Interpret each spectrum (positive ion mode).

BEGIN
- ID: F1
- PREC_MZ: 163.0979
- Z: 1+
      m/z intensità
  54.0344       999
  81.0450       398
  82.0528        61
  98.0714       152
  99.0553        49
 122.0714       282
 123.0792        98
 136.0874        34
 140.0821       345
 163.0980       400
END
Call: C8H11N4+; most likely C8H10N4 as [M+H]+. No structure assigned. Confidence 0.89. Eluted at 13.5 min.
Peak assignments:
54.0344 C3H4N+
81.0450 C4H5N2+ (C4H6N2 lost)
98.0714 C4H8N3+ (C4H3N lost)
122.0714 C6H8N3+ (C2H3N lost)
163.0980 C8H11N4+ precursor

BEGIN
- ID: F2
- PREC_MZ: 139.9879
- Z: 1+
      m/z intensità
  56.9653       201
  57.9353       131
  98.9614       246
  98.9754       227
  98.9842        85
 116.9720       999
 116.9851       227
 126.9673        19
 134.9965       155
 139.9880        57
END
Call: Likely inorganic or metal-containing ion. Confidence 0.80. Eluted at 14.5 min.

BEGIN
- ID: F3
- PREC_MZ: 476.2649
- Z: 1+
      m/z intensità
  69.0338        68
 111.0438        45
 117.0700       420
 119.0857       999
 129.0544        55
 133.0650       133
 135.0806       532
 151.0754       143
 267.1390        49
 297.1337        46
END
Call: Ion formula probably C26H38NO7+. Confidence 0.61. Eluted at 9.5 min.
Peak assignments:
69.0338 C4H5O+
111.0438 C6H7O2+
117.0700 C9H9+
119.0857 C9H11+
129.0544 C6H9O3+
133.0650 C9H9O+
135.0806 C9H11O+
151.0754 C9H11O2+
267.1390 C18H19O2+
297.1337 C15H21O6+

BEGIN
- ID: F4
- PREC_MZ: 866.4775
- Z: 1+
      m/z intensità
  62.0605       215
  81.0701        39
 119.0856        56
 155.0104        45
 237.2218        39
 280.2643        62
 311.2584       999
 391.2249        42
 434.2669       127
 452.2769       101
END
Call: Low-mass fragments fit 119.0856 C9H11+, 62.0605 C2H8NO+. No formula scored well. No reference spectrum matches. Eluted at 11.2 min.

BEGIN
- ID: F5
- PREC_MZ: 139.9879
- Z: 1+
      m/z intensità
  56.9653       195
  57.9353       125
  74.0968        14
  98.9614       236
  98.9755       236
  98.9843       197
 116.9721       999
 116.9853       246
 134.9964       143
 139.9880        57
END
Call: Likely inorganic or metal-containing ion. Confidence 0.80. Eluted at 14.6 min.

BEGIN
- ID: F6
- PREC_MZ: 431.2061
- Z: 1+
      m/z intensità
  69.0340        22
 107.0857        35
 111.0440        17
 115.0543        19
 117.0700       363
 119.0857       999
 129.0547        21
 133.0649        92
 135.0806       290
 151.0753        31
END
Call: Ion formula probably C24H31O7+. Confidence 0.63. Eluted at 9.4 min.
Peak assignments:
117.0700 C9H9+
119.0857 C9H11+
133.0649 C9H9O+
135.0806 C9H11O+

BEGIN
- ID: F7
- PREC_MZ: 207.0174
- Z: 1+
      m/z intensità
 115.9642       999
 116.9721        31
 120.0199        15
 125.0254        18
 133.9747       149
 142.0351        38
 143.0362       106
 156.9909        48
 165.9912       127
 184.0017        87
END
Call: Likely inorganic or metal-containing ion. Confidence 0.80. Eluted at 14.4 min.

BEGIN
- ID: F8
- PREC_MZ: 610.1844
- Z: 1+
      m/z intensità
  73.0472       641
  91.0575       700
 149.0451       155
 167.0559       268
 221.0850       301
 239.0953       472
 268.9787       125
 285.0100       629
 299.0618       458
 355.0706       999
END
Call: Likely siloxane background ion. Confidence 0.95. Eluted at 13.0 min.

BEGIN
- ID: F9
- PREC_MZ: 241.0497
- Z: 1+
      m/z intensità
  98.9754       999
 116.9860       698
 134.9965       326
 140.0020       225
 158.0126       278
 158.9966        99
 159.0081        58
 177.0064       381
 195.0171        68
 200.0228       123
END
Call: Reads as calcium adduct ion (CaC8H13N2O4+). Confidence 0.88. Eluted at 14.5 min.

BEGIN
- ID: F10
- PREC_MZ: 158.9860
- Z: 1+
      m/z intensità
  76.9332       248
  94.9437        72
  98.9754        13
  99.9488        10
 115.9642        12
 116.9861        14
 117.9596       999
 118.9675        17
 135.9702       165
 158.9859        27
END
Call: Likely inorganic or metal-containing ion. Confidence 0.80. Eluted at 14.5 min.

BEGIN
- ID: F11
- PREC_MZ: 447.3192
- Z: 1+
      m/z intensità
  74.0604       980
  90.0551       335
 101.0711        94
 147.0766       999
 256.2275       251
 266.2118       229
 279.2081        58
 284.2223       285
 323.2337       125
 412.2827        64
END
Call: Low-mass fragments fit 147.0766 C5H11N2O3+, 101.0711 C4H9N2O+, 90.0551 C3H8NO2+, 74.0604 C3H8NO+. Ranked ion formulas (unconfirmed): C21H43N4O6+ (score 0.12, explains 90%). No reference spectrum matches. Eluted at 11.0 min.

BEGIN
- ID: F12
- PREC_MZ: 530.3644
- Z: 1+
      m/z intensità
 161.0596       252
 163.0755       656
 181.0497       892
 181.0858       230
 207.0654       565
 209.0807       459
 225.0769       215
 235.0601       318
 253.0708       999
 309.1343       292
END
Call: No formula scored well. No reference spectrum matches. Eluted at 12.8 min.

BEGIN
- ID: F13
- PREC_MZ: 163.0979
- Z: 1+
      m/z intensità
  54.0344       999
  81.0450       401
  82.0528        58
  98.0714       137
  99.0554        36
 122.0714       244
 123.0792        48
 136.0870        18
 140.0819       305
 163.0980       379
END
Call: C8H11N4+; most likely C8H10N4 as [M+H]+. No structure assigned. Confidence 0.89. Eluted at 13.2 min.
Peak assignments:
54.0344 C3H4N+
81.0450 C4H5N2+ (C4H6N2 lost)
98.0714 C4H8N3+ (C4H3N lost)
122.0714 C6H8N3+ (C2H3N lost)
163.0980 C8H11N4+ precursor

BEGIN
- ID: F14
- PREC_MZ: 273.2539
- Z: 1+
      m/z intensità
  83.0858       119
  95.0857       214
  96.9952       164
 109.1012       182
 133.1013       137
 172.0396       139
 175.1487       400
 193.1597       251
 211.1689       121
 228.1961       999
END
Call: Neutral losses: C2H7N to 228.1961. Low-mass fragments fit 109.1012 C8H13+, 95.0857 C7H11+, 83.0858 C6H11+. Ranked ion formulas (unconfirmed): C15H33N2O2+ (score 0.10, explains 64%). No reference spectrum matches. Eluted at 9.9 min.

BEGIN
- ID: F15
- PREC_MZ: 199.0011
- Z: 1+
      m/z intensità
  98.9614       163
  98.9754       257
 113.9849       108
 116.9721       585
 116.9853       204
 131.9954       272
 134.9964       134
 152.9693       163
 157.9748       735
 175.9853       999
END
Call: Likely inorganic or metal-containing ion. Confidence 0.80. Eluted at 14.6 min.

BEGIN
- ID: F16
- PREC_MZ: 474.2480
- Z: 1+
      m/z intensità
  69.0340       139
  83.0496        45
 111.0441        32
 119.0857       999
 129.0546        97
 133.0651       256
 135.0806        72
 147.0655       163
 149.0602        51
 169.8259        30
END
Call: Low-mass fragments fit 147.0655 C6H11O4+, 135.0806 C9H11O+, 129.0546 C6H9O3+, 119.0857 C9H11+, 69.0340 C4H5O+. Ranked ion formulas (unconfirmed): C26H36NO7+ (score 0.43, explains 86%). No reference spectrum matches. Eluted at 10.4 min.

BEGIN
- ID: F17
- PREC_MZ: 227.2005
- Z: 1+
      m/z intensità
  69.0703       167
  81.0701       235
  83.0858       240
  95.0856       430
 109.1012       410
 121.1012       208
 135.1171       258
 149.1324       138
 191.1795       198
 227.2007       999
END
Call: Neutral losses: 2 H2O to 191.1795. Low-mass fragments fit 109.1012 C8H13+, 95.0856 C7H11+, 83.0858 C6H11+, 81.0701 C6H9+, 69.0703 C5H9+. No formula scored well. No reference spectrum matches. Eluted at 11.5 min.

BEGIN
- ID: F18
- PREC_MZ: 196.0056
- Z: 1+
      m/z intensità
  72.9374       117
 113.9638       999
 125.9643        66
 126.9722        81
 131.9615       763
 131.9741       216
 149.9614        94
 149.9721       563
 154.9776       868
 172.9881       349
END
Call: Likely inorganic or metal-containing ion. Confidence 0.80. Eluted at 14.4 min.

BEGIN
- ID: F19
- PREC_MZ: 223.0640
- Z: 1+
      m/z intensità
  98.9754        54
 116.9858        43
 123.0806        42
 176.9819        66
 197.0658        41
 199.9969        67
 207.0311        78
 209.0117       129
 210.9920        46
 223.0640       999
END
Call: Reads as chromium adduct ion (CrC7H18NO2Na+). Confidence 0.59. Eluted at 9.8 min.

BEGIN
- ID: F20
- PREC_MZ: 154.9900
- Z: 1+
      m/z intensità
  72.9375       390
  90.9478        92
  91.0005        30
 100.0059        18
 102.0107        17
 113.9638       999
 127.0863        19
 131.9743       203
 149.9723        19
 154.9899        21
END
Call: Likely inorganic or metal-containing ion. Confidence 0.80. Eluted at 14.6 min.

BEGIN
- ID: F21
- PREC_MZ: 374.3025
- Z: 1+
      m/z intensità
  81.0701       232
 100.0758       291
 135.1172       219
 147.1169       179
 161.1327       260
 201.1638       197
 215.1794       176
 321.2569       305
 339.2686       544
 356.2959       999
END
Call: Low-mass fragments fit 161.1327 C12H17+, 147.1169 C11H15+, 135.1172 C10H15+, 100.0758 C5H10NO+, 81.0701 C6H9+. No formula scored well. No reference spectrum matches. Eluted at 9.6 min.

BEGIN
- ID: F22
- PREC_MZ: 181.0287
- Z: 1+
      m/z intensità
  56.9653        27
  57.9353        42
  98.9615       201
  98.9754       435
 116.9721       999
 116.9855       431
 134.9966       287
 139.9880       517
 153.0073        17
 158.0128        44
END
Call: Likely inorganic or metal-containing ion. Confidence 0.80. Eluted at 14.4 min.

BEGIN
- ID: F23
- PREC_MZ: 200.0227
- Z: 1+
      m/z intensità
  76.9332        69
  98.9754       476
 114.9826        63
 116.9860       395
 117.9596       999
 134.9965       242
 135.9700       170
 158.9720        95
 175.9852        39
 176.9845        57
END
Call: Likely inorganic or metal-containing ion. Confidence 0.80. Eluted at 14.6 min.

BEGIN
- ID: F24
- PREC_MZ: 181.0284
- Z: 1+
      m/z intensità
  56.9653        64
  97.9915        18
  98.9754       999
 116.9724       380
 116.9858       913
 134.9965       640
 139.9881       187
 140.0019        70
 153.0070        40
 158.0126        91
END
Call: Likely inorganic or metal-containing ion. Confidence 0.80. Eluted at 14.6 min.

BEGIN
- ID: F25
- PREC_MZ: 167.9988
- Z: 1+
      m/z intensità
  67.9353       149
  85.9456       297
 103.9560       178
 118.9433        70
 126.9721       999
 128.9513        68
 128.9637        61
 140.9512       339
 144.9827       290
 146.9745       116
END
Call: Likely inorganic or metal-containing ion. Confidence 0.80. Eluted at 14.4 min.

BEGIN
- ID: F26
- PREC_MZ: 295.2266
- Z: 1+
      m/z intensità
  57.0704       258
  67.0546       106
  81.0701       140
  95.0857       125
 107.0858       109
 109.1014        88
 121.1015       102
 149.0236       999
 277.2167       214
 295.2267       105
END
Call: Ion formula probably C18H31O3+. Confidence 0.80. Eluted at 10.8 min.
Peak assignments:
57.0704 C4H9+
67.0546 C5H7+
81.0701 C6H9+
95.0857 C7H11+
107.0858 C8H11+
109.1014 C8H13+
121.1015 C9H13+
277.2167 C18H29O2+ (H2O lost)
295.2267 C18H31O3+ precursor

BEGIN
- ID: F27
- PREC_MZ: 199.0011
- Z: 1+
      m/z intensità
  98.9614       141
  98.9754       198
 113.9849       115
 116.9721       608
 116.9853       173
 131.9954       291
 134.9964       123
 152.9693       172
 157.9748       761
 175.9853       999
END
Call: Likely inorganic or metal-containing ion. Confidence 0.80. Eluted at 14.5 min.

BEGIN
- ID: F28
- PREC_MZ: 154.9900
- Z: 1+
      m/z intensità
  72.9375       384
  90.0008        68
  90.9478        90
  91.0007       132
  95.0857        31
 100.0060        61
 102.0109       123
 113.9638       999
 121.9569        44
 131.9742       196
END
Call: Reads as iron adduct ion (FeC4H7N2O+). Confidence 0.86. Eluted at 14.4 min.

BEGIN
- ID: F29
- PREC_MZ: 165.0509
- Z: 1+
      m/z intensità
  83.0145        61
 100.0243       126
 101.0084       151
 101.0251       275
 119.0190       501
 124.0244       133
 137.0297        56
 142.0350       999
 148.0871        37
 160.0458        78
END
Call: Reads as magnesium adduct ion (MgC6H9N2O2+). Confidence 0.80. Eluted at 14.6 min.

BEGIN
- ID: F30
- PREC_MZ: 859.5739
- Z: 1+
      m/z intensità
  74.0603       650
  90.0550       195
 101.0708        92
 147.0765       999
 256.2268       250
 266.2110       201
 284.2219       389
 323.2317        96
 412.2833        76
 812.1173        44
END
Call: Low-mass fragments fit 147.0765 C5H11N2O3+, 101.0708 C4H9N2O+, 90.0550 C3H8NO2+, 74.0603 C3H8NO+. No formula scored well. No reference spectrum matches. Eluted at 10.9 min.

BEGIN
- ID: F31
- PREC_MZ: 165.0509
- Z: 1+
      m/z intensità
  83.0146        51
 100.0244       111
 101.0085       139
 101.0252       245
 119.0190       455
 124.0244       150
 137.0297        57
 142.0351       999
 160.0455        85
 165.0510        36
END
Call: Reads as magnesium adduct ion (MgC6H9N2O2+). Confidence 0.80. Eluted at 14.5 min.

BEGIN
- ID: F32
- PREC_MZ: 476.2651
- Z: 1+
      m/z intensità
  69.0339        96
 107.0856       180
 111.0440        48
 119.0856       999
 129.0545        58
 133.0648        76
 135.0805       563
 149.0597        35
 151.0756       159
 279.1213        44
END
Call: Ion formula probably C26H38NO7+. Confidence 0.61. Eluted at 9.3 min.
Peak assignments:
69.0339 C4H5O+
107.0856 C8H11+
111.0440 C6H7O2+
119.0856 C9H11+
129.0545 C6H9O3+
133.0648 C9H9O+
135.0805 C9H11O+
151.0756 C9H11O2+

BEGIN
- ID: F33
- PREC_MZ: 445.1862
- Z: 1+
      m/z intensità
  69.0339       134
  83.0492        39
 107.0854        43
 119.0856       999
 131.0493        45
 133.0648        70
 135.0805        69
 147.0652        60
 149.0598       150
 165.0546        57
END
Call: C24H29O8+; most likely C24H28O8 as [M+H]+. No structure assigned. Confidence 0.75. Eluted at 9.6 min.
Peak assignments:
69.0339 C4H5O+
107.0854 C8H11+
119.0856 C9H11+
131.0493 C9H7O+
133.0648 C9H9O+
135.0805 C9H11O+
147.0652 C6H11O4+
149.0598 C9H9O2+
165.0546 C9H9O3+

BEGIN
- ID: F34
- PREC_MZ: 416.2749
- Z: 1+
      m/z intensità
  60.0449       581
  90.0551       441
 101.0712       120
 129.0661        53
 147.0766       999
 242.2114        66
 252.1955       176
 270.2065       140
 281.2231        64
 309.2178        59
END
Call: C20H38N3O6+; most likely C20H37N3O6 as [M+H]+. No structure assigned. A better scan would help confirm this. Confidence 0.78. Eluted at 10.7 min.
Peak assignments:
60.0449 C2H6NO+
90.0551 C3H8NO2+
101.0712 C4H9N2O+
129.0661 C5H9N2O2+
147.0766 C5H11N2O3+
242.2114 C14H28NO2+
252.1955 C15H26NO2+
270.2065 C15H28NO3+
281.2231 C16H29N2O2+
309.2178 C17H29N2O3+

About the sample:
Source given for the study: 818|Bacteroides thetaiotaomicron
Acquired on: Q Exactive
Run details: treatment: Fries extract; medium: PSB; time: 72 h; method: C18 reverse phase, positive mode, Q Exactive; extract: C18 SPE, methanol-water (1:1)
Dataset: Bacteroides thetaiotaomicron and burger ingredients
